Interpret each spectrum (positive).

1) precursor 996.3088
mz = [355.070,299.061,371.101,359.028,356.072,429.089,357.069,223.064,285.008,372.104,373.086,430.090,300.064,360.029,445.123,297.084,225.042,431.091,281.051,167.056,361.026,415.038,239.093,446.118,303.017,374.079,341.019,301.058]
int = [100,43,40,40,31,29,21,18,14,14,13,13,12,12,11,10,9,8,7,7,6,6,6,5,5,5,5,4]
Reads as siloxane background ion. Estimated probability 0.95. tR 516 s.

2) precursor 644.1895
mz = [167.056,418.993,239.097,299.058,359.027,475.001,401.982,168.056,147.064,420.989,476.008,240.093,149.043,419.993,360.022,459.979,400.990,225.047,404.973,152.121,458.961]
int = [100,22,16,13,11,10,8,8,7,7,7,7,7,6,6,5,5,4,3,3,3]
Reads as siloxane background ion. Estimated probability 0.95. tR 518 s.

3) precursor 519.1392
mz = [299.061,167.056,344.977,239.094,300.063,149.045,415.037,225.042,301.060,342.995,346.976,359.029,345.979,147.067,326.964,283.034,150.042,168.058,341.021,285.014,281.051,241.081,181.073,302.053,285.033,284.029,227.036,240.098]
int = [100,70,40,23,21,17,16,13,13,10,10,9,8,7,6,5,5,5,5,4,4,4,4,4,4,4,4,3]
Reads as siloxane background ion. Estimated probability 0.95. tR 522 s.

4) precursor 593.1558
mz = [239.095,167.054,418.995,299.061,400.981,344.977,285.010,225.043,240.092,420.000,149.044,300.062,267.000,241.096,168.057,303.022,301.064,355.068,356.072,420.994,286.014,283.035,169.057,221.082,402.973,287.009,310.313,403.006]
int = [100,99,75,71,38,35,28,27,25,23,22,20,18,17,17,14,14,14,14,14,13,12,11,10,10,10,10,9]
Reads as siloxane background ion. Estimated probability 0.95. tR 523 s.

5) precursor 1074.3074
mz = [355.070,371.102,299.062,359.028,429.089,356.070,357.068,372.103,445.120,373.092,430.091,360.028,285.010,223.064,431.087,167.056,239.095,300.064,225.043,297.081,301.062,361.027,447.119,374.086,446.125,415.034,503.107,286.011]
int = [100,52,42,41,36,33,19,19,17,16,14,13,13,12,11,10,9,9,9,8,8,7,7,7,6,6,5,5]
Reads as siloxane background ion. Estimated probability 0.95. tR 536 s.

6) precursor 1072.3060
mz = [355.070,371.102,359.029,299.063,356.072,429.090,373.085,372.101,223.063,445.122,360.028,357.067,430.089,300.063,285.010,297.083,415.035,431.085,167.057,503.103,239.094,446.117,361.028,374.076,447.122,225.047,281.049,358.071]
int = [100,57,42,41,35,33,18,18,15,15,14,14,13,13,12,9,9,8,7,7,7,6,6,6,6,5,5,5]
Reads as siloxane background ion. Estimated probability 0.95. tR 539 s.

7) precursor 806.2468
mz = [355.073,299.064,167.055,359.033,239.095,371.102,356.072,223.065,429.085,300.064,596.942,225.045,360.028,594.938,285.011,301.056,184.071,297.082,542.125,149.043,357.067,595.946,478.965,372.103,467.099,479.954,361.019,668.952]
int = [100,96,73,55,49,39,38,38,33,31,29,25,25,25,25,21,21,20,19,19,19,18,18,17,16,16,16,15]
Reads as siloxane background ion. Estimated probability 0.95. tR 541 s.

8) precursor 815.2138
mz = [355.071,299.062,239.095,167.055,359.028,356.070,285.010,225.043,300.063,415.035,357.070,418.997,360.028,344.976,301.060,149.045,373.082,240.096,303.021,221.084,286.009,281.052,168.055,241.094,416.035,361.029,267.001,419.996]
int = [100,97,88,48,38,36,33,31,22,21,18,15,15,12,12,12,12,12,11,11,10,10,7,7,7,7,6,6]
Reads as siloxane background ion. Estimated probability 0.95. tR 568 s.

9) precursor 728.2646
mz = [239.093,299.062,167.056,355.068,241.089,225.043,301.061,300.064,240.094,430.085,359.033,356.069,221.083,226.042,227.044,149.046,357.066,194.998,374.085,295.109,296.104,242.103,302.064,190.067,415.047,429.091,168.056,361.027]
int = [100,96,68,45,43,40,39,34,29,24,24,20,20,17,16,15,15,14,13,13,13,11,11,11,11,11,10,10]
Reads as siloxane background ion. Estimated probability 0.95. tR 585 s.

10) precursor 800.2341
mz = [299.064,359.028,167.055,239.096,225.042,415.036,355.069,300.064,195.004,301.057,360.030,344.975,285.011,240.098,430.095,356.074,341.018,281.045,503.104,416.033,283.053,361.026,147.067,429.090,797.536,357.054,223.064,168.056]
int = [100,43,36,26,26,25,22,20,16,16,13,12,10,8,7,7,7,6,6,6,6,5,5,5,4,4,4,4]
Reads as siloxane background ion. Estimated probability 0.95. tR 598 s.

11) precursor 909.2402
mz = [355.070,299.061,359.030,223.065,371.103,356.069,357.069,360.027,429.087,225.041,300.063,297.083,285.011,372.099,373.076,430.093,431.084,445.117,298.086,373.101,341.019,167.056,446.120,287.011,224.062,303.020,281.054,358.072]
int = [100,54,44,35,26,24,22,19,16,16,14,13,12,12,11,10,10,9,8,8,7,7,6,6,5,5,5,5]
Reads as siloxane background ion. Estimated probability 0.95. tR 660 s.

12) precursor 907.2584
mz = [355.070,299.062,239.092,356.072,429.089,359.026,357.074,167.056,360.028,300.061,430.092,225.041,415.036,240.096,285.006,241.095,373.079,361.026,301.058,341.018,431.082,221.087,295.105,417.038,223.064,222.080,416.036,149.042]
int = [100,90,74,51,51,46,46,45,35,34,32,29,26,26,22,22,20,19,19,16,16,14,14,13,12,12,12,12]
Reads as siloxane background ion. Estimated probability 0.95. tR 693 s.

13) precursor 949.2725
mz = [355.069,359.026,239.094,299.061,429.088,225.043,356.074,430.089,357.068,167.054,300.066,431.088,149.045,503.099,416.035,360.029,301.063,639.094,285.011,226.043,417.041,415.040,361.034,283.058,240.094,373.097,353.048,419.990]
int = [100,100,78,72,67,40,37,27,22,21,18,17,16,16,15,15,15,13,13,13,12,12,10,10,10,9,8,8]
Reads as siloxane background ion. Estimated probability 0.95. tR 697 s.

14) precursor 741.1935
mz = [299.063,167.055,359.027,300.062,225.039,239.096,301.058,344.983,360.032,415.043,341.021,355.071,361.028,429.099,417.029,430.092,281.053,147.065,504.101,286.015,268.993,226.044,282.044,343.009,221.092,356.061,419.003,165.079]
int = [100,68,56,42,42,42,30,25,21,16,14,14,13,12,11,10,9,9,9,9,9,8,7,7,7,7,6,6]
Reads as siloxane background ion. This scan alone may not settle the call. Estimated probability 0.93. tR 703 s.

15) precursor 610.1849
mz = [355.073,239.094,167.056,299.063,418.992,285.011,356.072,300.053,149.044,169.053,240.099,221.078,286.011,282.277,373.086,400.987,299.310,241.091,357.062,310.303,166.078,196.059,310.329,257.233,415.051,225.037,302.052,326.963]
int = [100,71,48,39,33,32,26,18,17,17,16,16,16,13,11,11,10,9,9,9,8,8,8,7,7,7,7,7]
Reads as siloxane background ion. Estimated probability 0.95. tR 708 s.

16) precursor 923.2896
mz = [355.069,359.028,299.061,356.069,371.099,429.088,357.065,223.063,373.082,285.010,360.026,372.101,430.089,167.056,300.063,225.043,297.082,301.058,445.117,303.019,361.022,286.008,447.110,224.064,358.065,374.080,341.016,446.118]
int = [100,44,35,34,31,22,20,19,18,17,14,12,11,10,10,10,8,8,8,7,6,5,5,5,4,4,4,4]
Reads as siloxane background ion. Estimated probability 0.95. tR 718 s.

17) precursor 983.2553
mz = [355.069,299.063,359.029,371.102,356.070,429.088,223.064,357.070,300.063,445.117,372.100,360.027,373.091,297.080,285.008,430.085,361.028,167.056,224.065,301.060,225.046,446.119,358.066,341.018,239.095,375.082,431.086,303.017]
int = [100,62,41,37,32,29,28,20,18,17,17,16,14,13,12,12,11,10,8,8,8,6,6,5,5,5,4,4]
Reads as siloxane background ion. Estimated probability 0.95. tR 719 s.

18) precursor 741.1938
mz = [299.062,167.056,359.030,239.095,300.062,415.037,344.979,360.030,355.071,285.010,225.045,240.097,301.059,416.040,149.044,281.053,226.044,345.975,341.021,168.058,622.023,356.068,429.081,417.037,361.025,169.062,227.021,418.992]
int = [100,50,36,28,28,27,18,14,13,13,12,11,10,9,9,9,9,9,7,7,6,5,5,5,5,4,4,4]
Reads as siloxane background ion. Estimated probability 0.95. tR 790 s.

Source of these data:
MS platform: maXis
Method: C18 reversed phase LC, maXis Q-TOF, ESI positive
Run type: blank
Dataset: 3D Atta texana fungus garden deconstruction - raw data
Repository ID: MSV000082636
